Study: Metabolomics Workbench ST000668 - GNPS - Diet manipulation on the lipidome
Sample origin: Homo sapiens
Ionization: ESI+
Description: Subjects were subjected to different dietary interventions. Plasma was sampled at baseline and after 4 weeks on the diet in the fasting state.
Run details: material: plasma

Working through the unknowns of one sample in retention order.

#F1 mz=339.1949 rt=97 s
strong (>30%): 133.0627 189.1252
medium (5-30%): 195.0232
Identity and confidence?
The ion is C22H27O3+. This scan alone may not settle the call. Much of the strong signal is not assigned to this ion.

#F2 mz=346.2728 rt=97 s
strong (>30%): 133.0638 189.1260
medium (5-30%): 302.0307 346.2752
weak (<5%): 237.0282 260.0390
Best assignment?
Ion formula probably C22H36NO2+. This scan alone may not settle the call. (p = 0.82)

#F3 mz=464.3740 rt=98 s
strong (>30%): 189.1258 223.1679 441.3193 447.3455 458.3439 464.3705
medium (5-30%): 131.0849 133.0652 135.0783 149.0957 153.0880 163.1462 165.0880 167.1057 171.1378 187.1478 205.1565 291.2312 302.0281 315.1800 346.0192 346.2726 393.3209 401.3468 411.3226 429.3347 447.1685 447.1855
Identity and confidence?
Ion formula probably C28H50NO4+. This scan alone may not settle the call. (p = 0.74)

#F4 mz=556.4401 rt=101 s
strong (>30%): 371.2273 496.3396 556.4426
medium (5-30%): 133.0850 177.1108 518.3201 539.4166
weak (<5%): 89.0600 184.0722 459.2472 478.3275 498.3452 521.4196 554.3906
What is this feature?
The ion is C28H62NO9+. Class: Organooxygen compounds. (p = 0.99)

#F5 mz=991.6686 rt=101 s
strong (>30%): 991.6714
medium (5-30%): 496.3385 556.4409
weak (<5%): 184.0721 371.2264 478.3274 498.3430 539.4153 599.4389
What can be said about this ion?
Tentatively the lipid LPC 16:0 (C24H50NO7P, [2M+H]+). Another ion of the same compound would help confirm this. (p = 0.52)

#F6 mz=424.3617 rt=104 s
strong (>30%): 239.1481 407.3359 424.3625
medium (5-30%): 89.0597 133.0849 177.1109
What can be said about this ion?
Likely Laureth-5, CCCCCCCCCCCCOCCOCCOCCOCCOCCO or a close isomer (C22H46O6, [M+NH4]+). Class: Organooxygen compounds. (p = 0.78).
Possible structures for C22H46O6 [M+NH4]+ (probability): Laureth-5, CCCCCCCCCCCCOCCOCCOCCOCCOCCO 0.78; CCCCCCCCCCC(C)OCCOCCOCCOCCOCCO 0.04; not listed 0.18

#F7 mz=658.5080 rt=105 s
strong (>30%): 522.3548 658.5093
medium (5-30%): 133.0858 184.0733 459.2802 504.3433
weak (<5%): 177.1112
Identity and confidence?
Ion formula probably C33H72NO11+.

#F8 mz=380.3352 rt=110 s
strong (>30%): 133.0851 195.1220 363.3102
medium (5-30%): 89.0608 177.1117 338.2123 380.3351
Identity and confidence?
Likely 3,6,9,12-Tetraoxatetracosan-1-ol, CCCCCCCCCCCCOCCOCCOCCOCCO or a close isomer (C20H42O5, [M+NH4]+). Class: Organooxygen compounds. (p = 0.79).
Possible structures for C20H42O5 [M+NH4]+ (probability): 3,6,9,12-Tetraoxatetracosan-1-ol, CCCCCCCCCCCCOCCOCCOCCOCCO 0.79; 2-[2-[2-[2-(3-methylundecoxy)ethoxy]ethoxy]ethoxy]ethanol, CCCCCCCCC(C)CCOCCOCCOCCOCCO 0.04; not listed 0.17

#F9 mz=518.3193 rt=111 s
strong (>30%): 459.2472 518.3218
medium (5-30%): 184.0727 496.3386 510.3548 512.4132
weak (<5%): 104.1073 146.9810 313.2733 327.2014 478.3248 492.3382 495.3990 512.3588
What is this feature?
Tentatively the lipid LPC 16:0 (C24H50NO7P, [M+Na]+).

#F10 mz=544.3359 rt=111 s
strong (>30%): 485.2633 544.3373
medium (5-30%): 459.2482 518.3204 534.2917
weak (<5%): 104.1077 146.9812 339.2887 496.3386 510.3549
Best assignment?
Likely formula C26H52NO7P ([M+Na]+, ion C26H52NNaO7P+). Class: Glycerophospholipids. (p = 0.98)

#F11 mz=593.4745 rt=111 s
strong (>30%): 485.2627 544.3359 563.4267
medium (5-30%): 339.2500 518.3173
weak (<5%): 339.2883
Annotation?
Ion formula probably C36H65O6+. Much of the strong signal is not assigned to this ion.

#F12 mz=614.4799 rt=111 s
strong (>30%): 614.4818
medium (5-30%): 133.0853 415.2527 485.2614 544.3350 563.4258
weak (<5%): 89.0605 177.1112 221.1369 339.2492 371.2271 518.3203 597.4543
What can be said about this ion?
Ion formula probably C31H68NO10+.

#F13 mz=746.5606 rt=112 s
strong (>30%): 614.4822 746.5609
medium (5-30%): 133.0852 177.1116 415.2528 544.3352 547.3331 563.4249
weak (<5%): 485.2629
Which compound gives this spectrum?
Ion formula probably C37H80NO13+. This scan alone may not settle the call.

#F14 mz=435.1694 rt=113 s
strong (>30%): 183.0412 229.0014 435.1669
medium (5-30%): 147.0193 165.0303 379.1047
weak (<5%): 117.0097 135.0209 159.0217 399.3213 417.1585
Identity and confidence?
Likely formula C19H32O7P2 ([M+H]+, ion C19H33O7P2+). (p = 0.80).
Possible structures for C19H32O7P2 [M+H]+ (probability): CC(C)(C)c1ccc(OP2OCC(CO)(COP(O)O)CO2)c(C(C)(C)C)c1 (in silico) 0.18; not listed 0.82

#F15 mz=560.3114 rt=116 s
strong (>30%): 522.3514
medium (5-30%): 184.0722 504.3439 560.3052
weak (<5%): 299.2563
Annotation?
Ion formula probably C26H52KNO7P+. Another ion of the same compound would help confirm this. Much of the strong signal is not assigned to this ion.

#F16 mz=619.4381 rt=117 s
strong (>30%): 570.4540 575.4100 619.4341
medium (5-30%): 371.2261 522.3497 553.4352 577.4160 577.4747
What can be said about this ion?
Ion formula probably C31H64NaO10+. Another ion of the same compound would help confirm this.

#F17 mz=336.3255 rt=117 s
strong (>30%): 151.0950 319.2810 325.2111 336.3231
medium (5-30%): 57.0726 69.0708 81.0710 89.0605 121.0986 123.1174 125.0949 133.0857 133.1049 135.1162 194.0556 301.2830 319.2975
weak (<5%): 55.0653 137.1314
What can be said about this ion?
Ion formula probably C22H42NO+. This spectrum alone may not be enough to confirm it. Much of the strong signal is not assigned to this ion.

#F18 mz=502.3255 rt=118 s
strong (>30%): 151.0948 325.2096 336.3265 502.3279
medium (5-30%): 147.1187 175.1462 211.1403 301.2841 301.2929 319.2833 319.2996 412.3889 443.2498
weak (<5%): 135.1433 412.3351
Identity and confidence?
Ion formula probably C24H50NNaO6P+. Another ion of the same compound would help confirm this.

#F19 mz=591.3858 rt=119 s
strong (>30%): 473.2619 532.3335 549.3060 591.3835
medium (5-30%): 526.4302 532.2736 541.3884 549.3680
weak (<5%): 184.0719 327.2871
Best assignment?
Ion formula probably C29H60KO9+. Another ion of the same compound would help confirm this.
